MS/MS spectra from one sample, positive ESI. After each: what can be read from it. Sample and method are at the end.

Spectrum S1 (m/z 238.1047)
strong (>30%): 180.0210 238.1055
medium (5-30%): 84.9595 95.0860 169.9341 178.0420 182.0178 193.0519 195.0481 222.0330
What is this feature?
Composition C10H17NNaO4+; not identified further. This ion alone may not settle the call. Some main peaks are unassigned, so the spectrum may be mixed. Retention time: 6.5 min.

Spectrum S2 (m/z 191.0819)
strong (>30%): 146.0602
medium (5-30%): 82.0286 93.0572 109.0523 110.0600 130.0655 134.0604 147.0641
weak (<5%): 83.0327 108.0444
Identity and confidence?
Likely formula C10H10N2O2 ([M+H]+, ion C10H11N2O2+). Retention time: 6.5 min.
Peaks:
- m/z 82.0286 C4H4NO+
- m/z 93.0572 C6H7N+•
- m/z 108.0444 C6H6NO+ (loss of C4H5NO)
- m/z 110.0600 C6H8NO+ (loss of C4H3NO)
- m/z 130.0655 C9H8N+ (loss of CH3NO2)
- m/z 134.0604 C8H8NO+ (loss of C2H3NO)
- m/z 146.0602 C9H8NO+ (loss of CH3NO)

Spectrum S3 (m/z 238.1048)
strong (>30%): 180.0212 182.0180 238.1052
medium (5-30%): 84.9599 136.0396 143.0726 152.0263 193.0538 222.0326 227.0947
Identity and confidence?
Composition C10H17NNaO4+; not identified further. This ion alone may not settle the call. Some main peaks are unassigned, so the spectrum may be mixed. Retention time: 6.5 min.

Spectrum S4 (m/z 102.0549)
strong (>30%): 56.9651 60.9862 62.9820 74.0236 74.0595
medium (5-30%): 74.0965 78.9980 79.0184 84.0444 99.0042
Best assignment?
Composition C4H8NO2+; not identified further. May be an in-source fragment. Some main peaks are unassigned, so the spectrum may be mixed. Retention time: 6.6 min.

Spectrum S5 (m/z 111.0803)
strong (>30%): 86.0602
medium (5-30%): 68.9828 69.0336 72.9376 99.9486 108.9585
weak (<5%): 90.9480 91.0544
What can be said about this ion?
Composition C7H11O+; not identified further. A better scan would help confirm this. Some main peaks are unassigned, so the spectrum may be mixed. Retention time: 6.6 min.

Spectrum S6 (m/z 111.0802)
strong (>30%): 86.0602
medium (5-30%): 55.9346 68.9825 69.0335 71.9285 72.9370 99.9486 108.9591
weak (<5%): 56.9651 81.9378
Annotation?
Composition C7H11O+; not identified further. A better scan would help confirm this. Some main peaks are unassigned, so the spectrum may be mixed. Retention time: 6.6 min.

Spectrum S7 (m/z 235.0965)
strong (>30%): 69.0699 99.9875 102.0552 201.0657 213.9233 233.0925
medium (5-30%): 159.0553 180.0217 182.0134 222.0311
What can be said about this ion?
By mass alone: 102.0552 C4H8NO2+, 69.0699 C5H9+. Retention time: 6.7 min.

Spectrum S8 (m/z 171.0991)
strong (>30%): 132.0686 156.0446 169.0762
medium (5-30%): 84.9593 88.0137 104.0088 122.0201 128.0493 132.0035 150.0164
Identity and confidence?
Unknown. Retention time: 6.8 min.

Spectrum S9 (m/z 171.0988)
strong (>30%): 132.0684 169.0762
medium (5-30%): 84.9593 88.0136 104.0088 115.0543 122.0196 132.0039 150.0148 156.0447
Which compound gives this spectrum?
Unassigned. Retention time: 6.8 min.

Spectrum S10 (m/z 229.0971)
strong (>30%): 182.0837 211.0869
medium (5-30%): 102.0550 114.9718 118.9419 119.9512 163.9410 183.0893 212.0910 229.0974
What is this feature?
Likely formula C13H12N2O2 ([M+H]+, ion C13H13N2O2+). A better scan would help confirm this. Retention time: 6.8 min.
Possible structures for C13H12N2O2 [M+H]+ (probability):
- 1-(9H-pyrido[3,4-b]indol-1-yl)ethane-1,2-diol, OCC(O)c1nccc2c1[nH]c1ccccc12: 44%
- [1-(hydroxymethyl)-9H-pyrido[3,4-b]indol-3-yl]methanol, OCc1cc2c([nH]c3ccccc32)c(CO)n1: 6%
- [6-(hydroxymethyl)-1H-benzo[f]benzimidazol-7-yl]methanol, OCc1cc2cc3nc[nH]c3cc2cc1CO: 5%
- none of these: 45%
Peaks:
- m/z 102.0550 C4H8NO2+
- m/z 182.0837 C12H10N2+•
- m/z 211.0869 C13H11N2O+ (loss of H2O)
- m/z 229.0974 C13H13N2O2+ (precursor)

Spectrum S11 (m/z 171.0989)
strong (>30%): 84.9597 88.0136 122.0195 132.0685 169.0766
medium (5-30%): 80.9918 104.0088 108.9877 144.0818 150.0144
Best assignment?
Unknown. Retention time: 6.9 min.

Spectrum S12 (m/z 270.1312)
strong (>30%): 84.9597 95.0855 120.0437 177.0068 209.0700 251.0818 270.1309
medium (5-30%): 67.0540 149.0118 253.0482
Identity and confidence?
By mass alone: 95.0855 C7H11+, 67.0540 C5H7+. Retention time: 6.9 min.

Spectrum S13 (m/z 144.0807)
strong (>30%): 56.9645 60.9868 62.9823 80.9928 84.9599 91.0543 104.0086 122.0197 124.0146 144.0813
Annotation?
Ion formula probably C10H10N+. Some main peaks are unassigned, so the spectrum may be mixed. Retention time: 6.9 min.

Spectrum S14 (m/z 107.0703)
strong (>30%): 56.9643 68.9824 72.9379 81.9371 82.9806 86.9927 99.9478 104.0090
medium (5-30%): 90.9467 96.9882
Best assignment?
Ion formula probably C4H11O3+. A better scan would help confirm this. Some main peaks are unassigned, so the spectrum may be mixed. Retention time: 7.0 min.

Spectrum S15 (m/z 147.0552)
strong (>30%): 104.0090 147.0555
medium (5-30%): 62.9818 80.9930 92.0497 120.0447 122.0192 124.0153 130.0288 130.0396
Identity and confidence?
Likely formula C8H6N2O ([M+H]+, ion C8H7N2O+). Retention time: 7.0 min.

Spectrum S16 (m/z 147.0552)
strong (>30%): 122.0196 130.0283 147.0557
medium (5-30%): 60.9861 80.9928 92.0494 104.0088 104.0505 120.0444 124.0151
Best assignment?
Likely formula C8H6N2O ([M+H]+, ion C8H7N2O+). Retention time: 7.0 min.

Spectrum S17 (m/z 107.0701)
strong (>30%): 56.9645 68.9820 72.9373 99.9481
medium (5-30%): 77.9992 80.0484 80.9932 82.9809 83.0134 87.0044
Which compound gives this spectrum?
Ion formula probably C4H11O3+. A better scan would help confirm this. Some main peaks are unassigned, so the spectrum may be mixed. Retention time: 7.0 min.

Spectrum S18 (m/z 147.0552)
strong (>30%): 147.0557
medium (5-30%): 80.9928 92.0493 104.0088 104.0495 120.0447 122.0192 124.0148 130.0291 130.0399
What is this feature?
Likely formula C8H6N2O ([M+H]+, ion C8H7N2O+). Retention time: 7.1 min.

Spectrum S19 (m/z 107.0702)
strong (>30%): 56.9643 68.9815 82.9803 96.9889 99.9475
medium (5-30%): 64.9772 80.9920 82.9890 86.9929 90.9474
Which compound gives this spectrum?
Ion formula probably C4H11O3+. A better scan would help confirm this. Some main peaks are unassigned, so the spectrum may be mixed. Retention time: 7.1 min.

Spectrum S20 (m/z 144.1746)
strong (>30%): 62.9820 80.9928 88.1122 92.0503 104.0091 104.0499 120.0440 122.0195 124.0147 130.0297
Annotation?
Ion formula probably C9H22N+. Some main peaks are unassigned, so the spectrum may be mixed. Retention time: 7.1 min.

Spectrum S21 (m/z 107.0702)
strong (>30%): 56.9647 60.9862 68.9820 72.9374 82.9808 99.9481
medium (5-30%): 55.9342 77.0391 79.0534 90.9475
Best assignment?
Ion formula probably C4H11O3+. Some main peaks are unassigned, so the spectrum may be mixed. Retention time: 7.1 min.

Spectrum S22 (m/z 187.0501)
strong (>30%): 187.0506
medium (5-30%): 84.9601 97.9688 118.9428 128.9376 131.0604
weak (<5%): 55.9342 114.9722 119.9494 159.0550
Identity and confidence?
Ion formula probably C10H7N2O2+. Retention time: 7.2 min.

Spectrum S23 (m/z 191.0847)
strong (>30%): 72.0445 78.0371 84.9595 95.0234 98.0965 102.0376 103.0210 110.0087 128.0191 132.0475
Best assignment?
Ion formula probably C7H15N2O2S+. A better scan would help confirm this. Retention time: 7.2 min.

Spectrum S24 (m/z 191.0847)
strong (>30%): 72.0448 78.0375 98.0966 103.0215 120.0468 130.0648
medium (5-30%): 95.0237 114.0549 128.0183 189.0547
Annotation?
Likely formula C7H14N2O2S ([M+H]+, ion C7H15N2O2S+). Retention time: 7.2 min.
Possible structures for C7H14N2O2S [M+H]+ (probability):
- S-[2-(3-aminopropanoylamino)ethyl] ethanethioate, CC(=O)SCCNC(=O)CCN: 14%
- CC(=O)NCCSCCC(N)=O (in silico): 5%
- none of these: 81%
Peaks:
- m/z 72.0448 C3H6NO+
- m/z 78.0375 C2H8NS+
- m/z 95.0237 C4H3N2O+ (loss of C3H12OS)
- m/z 98.0966 C6H12N+ (loss of CH3NO2S)
- m/z 103.0215 C4H7OS+ (loss of C3H8N2O)
- m/z 114.0549 C5H8NO2+ (loss of C2H7NS)

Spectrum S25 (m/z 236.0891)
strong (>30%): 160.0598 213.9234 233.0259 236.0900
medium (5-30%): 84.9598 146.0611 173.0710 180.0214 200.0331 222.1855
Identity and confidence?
Unassigned. Retention time: 7.4 min.

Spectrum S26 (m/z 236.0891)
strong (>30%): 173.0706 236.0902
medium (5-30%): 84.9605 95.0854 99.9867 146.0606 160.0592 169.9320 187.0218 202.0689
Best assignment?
Composition C10H15NNaO4+; not identified further. This ion alone may not settle the call. Some main peaks are unassigned, so the spectrum may be mixed. Retention time: 7.4 min.

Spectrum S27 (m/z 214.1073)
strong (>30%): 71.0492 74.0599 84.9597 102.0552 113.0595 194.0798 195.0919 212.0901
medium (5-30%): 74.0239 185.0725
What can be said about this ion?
Composition C10H16NO4+; not identified further. A better scan would help confirm this. Retention time: 7.5 min.
Peaks:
- m/z 71.0492 C4H7O+
- m/z 74.0239 C2H4NO2+
- m/z 74.0599 C3H8NO+
- m/z 102.0552 C4H8NO2+
- m/z 113.0595 C6H9O2+

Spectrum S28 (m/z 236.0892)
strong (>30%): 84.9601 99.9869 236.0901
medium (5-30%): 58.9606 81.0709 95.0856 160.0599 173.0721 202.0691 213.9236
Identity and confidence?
Composition C10H15NNaO4+; not identified further. This ion alone may not settle the call. Some main peaks are unassigned, so the spectrum may be mixed. Retention time: 7.5 min.

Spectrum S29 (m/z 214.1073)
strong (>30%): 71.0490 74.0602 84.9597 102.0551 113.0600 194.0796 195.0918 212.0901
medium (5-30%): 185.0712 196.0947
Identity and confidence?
Tentatively 3-oxo-C6-homoserine lactone, CCCC(=O)CC(=O)NC1CCOC1=O or a related isomer (C10H15NO4, [M+H]+). A better scan would help confirm this. Retention time: 7.5 min.
Possible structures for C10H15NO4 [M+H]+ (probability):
- 3-oxo-C6-homoserine lactone, CCCC(=O)CC(=O)NC1CCOC1=O: 40%
- O=C(CC=CCCO)NC1CCOC1=O (in silico): 5%
- none of these: 55%
Peaks:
- m/z 71.0490 C4H7O+
- m/z 74.0602 C3H8NO+
- m/z 102.0551 C4H8NO2+
- m/z 113.0600 C6H9O2+

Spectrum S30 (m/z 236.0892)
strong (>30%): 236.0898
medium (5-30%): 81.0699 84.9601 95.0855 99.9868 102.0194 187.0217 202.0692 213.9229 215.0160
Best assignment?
Composition C10H15NNaO4+; not identified further. This ion alone may not settle the call. Retention time: 7.5 min.

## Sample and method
Species: Pseudomonas aurantiaca
Mass spectrometer: maXis
Preparation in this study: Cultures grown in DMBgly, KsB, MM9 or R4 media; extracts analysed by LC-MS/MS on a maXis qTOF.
Sample: strain: PB-St2
Dataset: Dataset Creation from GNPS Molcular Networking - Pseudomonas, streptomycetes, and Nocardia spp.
Keywords: paired omics, Pseudomonas, Nocardia, Streptomycetes
